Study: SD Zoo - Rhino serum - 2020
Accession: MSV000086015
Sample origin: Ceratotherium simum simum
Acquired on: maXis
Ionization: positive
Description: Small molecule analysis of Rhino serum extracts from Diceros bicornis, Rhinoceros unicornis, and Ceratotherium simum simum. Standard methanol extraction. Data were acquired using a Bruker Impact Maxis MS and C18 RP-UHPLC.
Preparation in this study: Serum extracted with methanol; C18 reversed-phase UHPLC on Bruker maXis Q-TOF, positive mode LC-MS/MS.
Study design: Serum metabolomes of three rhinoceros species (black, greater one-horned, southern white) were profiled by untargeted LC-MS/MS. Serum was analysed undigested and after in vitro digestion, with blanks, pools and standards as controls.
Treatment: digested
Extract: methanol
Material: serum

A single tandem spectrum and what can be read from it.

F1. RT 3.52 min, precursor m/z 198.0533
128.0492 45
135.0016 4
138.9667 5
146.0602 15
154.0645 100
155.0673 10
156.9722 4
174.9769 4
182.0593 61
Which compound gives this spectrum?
Tentative composition C10H9NNaO2+. Another ion of the same compound would help confirm this.
